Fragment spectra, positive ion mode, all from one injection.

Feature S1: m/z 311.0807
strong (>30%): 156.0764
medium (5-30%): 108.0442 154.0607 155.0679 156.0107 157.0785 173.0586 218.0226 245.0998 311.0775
Likely Sulfadimethoxine, COc1cc(NS(=O)(=O)c2ccc(N)cc2)nc(OC)n1 (C12H14N4O4S, [M+H]+). tR 4.3 min.
Chance of each structure for C12H14N4O4S [M+H]+: Sulfadimethoxine, COc1cc(NS(=O)(=O)c2ccc(N)cc2)nc(OC)n1, p=78%; sulphamoprine, COc1cc(OC)nc(NS(=O)(=O)c2ccc(N)cc2)n1, p=9%; Sulfadoxine, COc1ncnc(NS(=O)(=O)c2ccc(N)cc2)c1OC, p=5%; something else, p=8%
Fragment ions: 311.0775 precursor; 218.0226 C6H8N3O4S+ (piece *S(=O)(=O)Nc1cc(OC)nc(OC)n1); 156.0764 C6H10N3O2+ (piece *Nc1cc(OC)nc(OC)n1); 156.0107 C6H6NO2S+ (piece *S(=O)(=O)c1ccc(N)cc1); 154.0607 C6H8N3O2+ (piece *Nc1cc(OC)nc(OC)n1); 108.0442 C6H6NO+

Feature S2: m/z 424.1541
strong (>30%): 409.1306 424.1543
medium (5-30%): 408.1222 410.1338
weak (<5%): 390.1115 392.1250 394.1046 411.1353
Ranked ion formulas (unconfirmed): C19H26N3O6S+ (86% of fragment height). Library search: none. tR 4.7 min.

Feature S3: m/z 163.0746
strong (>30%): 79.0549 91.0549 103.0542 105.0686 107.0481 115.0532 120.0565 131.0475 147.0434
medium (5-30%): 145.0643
Likely formula C10H10O2 ([M+H]+, ion C10H11O2+). tR 5.1 min.
Chance of each structure for C10H10O2 [M+H]+: 2-methoxycinnamaldehyde, COc1ccccc1C=CC=O, p=13%; something else, p=87%
Fragment ions: 147.0434 C9H7O2+ (loss of CH4); 145.0643 C10H9O+ (loss of H2O); 120.0565 C8H8O+•; 115.0532 C9H7+ (loss of CH4O2); 107.0481 C7H7O+ (loss of C3H4O); 105.0686 C8H9+ (loss of C2H2O2); 103.0542 C8H7+ (loss of C2H4O2); 91.0549 C7H7+ (loss of C3H4O2); 79.0549 C6H7+ (loss of C4H4O2)

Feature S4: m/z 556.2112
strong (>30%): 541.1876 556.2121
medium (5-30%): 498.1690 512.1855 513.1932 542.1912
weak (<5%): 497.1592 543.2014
Ranked ion formulas (unconfirmed): C36H30NO5+ (100% of fragment height). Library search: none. tR 5.5 min.

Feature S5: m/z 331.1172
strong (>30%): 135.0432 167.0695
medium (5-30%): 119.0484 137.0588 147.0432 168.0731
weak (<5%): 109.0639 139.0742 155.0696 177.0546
[M+H]+ of C18H18O6; best candidate, uncertain: COc1cc(OC)c2c(c1)OC(c1ccc3c(c1)OCO3)C(O)C2. tR 5.9 min.
Chance of each structure for C18H18O6 [M+H]+: COc1cc(OC)c2c(c1)OC(c1ccc3c(c1)OCO3)C(O)C2, p=68%; COc1cc(O)c(CC2OC2c2ccc3c(c2)OCO3)c(OC)c1, p=4%; something else, p=28%
Fragment ions: 177.0546 C10H9O3+; 167.0695 C9H11O3+; 147.0432 C9H7O2+; 137.0588 C8H9O2+; 135.0432 C8H7O2+; 119.0484 C8H7O+; 109.0639 C7H9O+

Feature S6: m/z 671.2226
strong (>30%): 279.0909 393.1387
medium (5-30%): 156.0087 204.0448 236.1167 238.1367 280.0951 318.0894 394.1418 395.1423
Ranked ion formulas (unconfirmed): C24H39N4O18+ (95% of fragment height). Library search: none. tR 6.0 min.

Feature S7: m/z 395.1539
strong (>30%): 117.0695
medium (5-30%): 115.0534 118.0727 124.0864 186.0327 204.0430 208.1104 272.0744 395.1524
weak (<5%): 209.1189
By mass alone: 117.0695 C9H9+, 115.0534 C9H7+. No confident formula. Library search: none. tR 6.1 min.

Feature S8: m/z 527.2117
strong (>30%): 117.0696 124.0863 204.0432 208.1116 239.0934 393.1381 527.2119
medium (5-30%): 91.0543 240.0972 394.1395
By mass alone: 117.0696 C9H9+, 91.0543 C7H7+. No confident formula. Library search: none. tR 6.9 min.

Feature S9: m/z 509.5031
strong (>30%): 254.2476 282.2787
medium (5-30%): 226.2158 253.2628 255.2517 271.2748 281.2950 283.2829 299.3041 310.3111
[M+H]+ of C32H64N2O2; a weak lead is N-[2-(tetradecanoylamino)ethyl]hexadecanamide, CCCCCCCCCCCCCCCC(=O)NCCNC(=O)CCCCCCCCCCCCC or something close to it. Likely class: Fatty Acyls. tR 11.2 min.
Chance of each structure for C32H64N2O2 [M+H]+: N-[2-(tetradecanoylamino)ethyl]hexadecanamide, CCCCCCCCCCCCCCCC(=O)NCCNC(=O)CCCCCCCCCCCCC, p=50%; something else, p=50%
Fragment ions: 310.3111 C20H40NO+; 299.3041 C18H39N2O+; 282.2787 C18H36NO+; 281.2950 C18H37N2+; 271.2748 C16H35N2O+; 254.2476 C16H32NO+; 253.2628 C16H33N2+; 226.2158 C14H28NO+

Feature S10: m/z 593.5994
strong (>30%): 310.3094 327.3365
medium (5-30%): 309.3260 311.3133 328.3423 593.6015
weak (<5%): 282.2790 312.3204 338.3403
[M+H]+ of C38H76N2O2; probably CCCCCCCCCCCCCCCCCC(=O)NCCNC(=O)CCCCCCCCCCCCCCCCC or a near isomer. Likely class: Fatty Acyls. tR 11.9 min.
Chance of each structure for C38H76N2O2 [M+H]+: CCCCCCCCCCCCCCCCCC(=O)NCCNC(=O)CCCCCCCCCCCCCCCCC, p=75%; something else, p=25%
Fragment ions: 593.6015 precursor; 327.3365 C20H43N2O+; 310.3094 C20H40NO+; 309.3260 C20H41N2+

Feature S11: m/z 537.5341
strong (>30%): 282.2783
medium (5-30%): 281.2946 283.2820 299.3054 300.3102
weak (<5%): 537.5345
[M+H]+ of C34H68N2O2; a weak lead is N-[2-(hexadecanoylamino)ethyl]hexadecanamide, CCCCCCCCCCCCCCCC(=O)NCCNC(=O)CCCCCCCCCCCCCCC or something close to it. tR 12.0 min.
Chance of each structure for C34H68N2O2 [M+H]+: N-[2-(hexadecanoylamino)ethyl]hexadecanamide, CCCCCCCCCCCCCCCC(=O)NCCNC(=O)CCCCCCCCCCCCCCC, p=68%; something else, p=32%
Fragment ions: 537.5345 precursor; 299.3054 C18H39N2O+; 282.2783 C18H36NO+; 281.2946 C18H37N2+

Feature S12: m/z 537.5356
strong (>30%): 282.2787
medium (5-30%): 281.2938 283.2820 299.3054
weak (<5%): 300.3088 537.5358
[M+H]+ of C34H68N2O2; a weak lead is N-[2-(hexadecanoylamino)ethyl]hexadecanamide, CCCCCCCCCCCCCCCC(=O)NCCNC(=O)CCCCCCCCCCCCCCC or something close to it. tR 12.0 min.
Chance of each structure for C34H68N2O2 [M+H]+: N-[2-(hexadecanoylamino)ethyl]hexadecanamide, CCCCCCCCCCCCCCCC(=O)NCCNC(=O)CCCCCCCCCCCCCCC, p=68%; something else, p=32%
Fragment ions: 537.5358 precursor; 299.3054 C18H39N2O+; 282.2787 C18H36NO+; 281.2938 C18H37N2+

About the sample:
Source given for the study: food metagenome
Instrument: maXis
Extract: ethanol
Material: food and beverage
Method: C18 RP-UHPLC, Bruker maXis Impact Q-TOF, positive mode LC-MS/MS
Study: Global Foodomics dataset 3500
